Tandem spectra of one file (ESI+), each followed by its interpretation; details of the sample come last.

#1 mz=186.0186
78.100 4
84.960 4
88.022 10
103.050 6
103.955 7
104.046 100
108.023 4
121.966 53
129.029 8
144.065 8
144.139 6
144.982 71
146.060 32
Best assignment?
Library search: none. Formula: undetermined. RT = 4.5 min

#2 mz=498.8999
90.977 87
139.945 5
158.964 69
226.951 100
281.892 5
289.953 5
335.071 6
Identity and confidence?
Likely salt cluster ion: C7H3O10F6Na6+. Estimated probability 0.96. RT = 5.8 min

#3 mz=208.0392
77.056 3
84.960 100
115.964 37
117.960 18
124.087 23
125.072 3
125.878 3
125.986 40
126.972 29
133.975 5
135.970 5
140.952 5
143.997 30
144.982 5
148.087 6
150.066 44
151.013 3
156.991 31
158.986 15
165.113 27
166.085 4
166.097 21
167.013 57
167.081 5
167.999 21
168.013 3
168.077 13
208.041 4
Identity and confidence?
Likely calcium adduct ion: CaC7H10N3O2+. Estimated probability 0.60. RT = 4.9 min

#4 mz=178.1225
88.021 2
91.054 11 C7H7+ loss of C4H9NO
115.047 2
119.049 36 C8H7O+ loss of C3H9N
120.044 6 C7H6NO+ loss of C4H10
120.053 2
128.951 17
130.053 2
133.103 2
136.075 3 C8H10NO+ loss of C3H6
136.087 2
137.059 2
138.054 3
138.064 2
138.102 2
146.961 6
160.076 2
169.978 16
178.123 100 C11H16NO+ precursor
What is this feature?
Composition C11H16NO+; not identified further. A better scan would help confirm this. Estimated probability 0.98. RT = 4.5 min.
Chance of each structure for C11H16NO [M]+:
  (2-formylphenyl)methyl-trimethylazanium, C[N+](C)(C)Cc1ccccc1C=O (0.30)
  trimethyl-(4-methylbenzoyl)azanium, Cc1ccc(C(=O)[N+](C)(C)C)cc1 (0.15)
  (4-formylphenyl)methyl-trimethylazanium, C[N+](C)(C)Cc1ccc(C=O)cc1 (0.05)
  trimethyl(phenacyl)azanium, C[N+](C)(C)CC(=O)c1ccccc1 (0.05)
  (3-formylphenyl)methyl-trimethylazanium, C[N+](C)(C)Cc1cccc(C=O)c1 (0.04)
  not listed (0.41)

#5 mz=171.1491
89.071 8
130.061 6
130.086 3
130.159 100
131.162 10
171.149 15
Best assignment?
Tentative composition C9H19N2O+. This spectrum alone may not be enough to confirm it. Much of the strong signal is not assigned to this ion. RT = 5.1 min

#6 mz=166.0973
82.945 7
83.060 5 C4H7N2+ loss of C4H5NO
84.044 5 C4H6NO+ loss of C4H6N2
85.076 17 C4H9N2+ loss of C4H3NO
124.087 100 C6H10N3+ loss of C2H2O
125.071 19 C6H9N2O+ loss of C2H3N
125.082 11
125.090 5
126.055 7
126.066 13 C5H8N3O+ loss of C3H4
148.087 5 C8H10N3+ loss of H2O
166.098 27 C8H12N3O+ precursor
Identity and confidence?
C8H12N3O+; most likely C8H11N3O as [M+H]+. No structure assigned. Estimated probability 0.86. RT = 5.0 min.
Chance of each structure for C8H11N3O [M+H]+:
  N-(2,5-dimethylpyrimidin-4-yl)acetamide, CC(=O)Nc1nc(C)ncc1C (in silico) (0.09)
  CC(=O)Nc1cnc(C)nc1C (in silico) (0.04)
  CC(=O)Nc1nc(C)cnc1C (in silico) (0.04)
  not listed (0.83)

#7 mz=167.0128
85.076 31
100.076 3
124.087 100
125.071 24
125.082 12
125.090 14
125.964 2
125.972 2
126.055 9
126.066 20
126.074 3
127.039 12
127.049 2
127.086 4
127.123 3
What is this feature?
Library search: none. Formula: undetermined. RT = 4.8 min

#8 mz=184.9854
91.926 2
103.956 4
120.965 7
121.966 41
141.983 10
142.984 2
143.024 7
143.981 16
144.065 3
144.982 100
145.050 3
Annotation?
Reads as inorganic or metal-containing ion. Estimated probability 0.80. RT = 5.1 min

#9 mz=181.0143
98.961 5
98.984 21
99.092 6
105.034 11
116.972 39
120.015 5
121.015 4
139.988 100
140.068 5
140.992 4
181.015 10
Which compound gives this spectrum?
Likely nickel adduct ion: NiC6H9N3+. Estimated probability 0.50. RT = 5.0 min

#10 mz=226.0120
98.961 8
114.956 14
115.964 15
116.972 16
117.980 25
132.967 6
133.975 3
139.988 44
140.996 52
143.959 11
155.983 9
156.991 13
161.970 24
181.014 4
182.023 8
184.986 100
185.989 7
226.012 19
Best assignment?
Reads as inorganic or metal-containing ion. Estimated probability 0.80. RT = 5.2 min

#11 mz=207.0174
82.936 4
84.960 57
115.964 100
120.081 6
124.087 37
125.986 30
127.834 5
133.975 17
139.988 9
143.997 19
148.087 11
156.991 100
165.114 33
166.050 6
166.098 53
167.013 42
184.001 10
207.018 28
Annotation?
Reads as inorganic or metal-containing ion. A better scan would help confirm this. Estimated probability 0.78. RT = 5.0 min

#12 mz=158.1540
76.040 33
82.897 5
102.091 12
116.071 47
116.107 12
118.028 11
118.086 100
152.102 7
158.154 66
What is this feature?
C9H20NO+; most likely C9H19NO as [M+H]+. No structure assigned. Much of the strong signal is not assigned to this ion. RT = 4.6 min

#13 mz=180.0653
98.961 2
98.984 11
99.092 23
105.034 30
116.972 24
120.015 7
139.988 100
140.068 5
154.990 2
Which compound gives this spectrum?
Composition C9H10NO3+; not identified further. Much of the strong signal is not assigned to this ion. RT = 5.4 min

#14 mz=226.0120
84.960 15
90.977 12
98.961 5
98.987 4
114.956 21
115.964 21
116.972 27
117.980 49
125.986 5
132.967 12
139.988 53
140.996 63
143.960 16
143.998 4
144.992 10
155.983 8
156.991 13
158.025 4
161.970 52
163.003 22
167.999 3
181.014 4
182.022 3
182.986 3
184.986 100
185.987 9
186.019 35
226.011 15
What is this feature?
Reads as inorganic or metal-containing ion. Estimated probability 0.80. RT = 4.7 min

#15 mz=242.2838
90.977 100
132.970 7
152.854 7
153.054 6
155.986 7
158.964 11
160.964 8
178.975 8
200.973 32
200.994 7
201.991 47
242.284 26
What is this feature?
Tentative composition C16H36N+. Much of the strong signal is not assigned to this ion. RT = 5.3 min

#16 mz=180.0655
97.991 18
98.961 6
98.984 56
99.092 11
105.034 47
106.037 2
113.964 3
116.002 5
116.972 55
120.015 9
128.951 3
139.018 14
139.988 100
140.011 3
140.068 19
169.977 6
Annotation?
Composition C9H10NO3+; not identified further. Much of the strong signal is not assigned to this ion. RT = 4.7 min

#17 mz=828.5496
83.085 3
86.097 68 C5H12N+
95.086 4 C7H11+
118.970 3
119.086 3
125.000 6
146.982 86 C2H5NaO4P+
154.016 3
182.088 3
184.073 100
188.008 4
225.207 3
237.079 3
262.843 3
324.108 3
368.120 4
438.222 3
467.077 3
555.839 4
624.874 4
645.486 97
646.488 35
769.476 55 C43H71NaO8P+ loss of C3H9N
770.481 23
807.151 5
828.549 56 C46H80NNaO8P+ precursor
Which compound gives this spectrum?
Tentative composition C46H80NNaO8P+. Likely class: Glycerophospholipids. Estimated probability 0.85. RT = 5.4 min

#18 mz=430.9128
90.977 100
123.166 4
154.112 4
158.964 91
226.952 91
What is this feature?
Reads as inorganic or metal-containing ion. Estimated probability 0.80. RT = 5.8 min

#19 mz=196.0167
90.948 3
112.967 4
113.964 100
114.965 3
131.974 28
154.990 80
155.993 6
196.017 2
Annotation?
Reads as inorganic or metal-containing ion. Estimated probability 0.80. RT = 4.6 min

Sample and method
Acquired on: Q Exactive
Method: C18 RP-UHPLC, Q Exactive, positive mode
Run type: blank
Keywords: Urine, Plasma, metabolomics
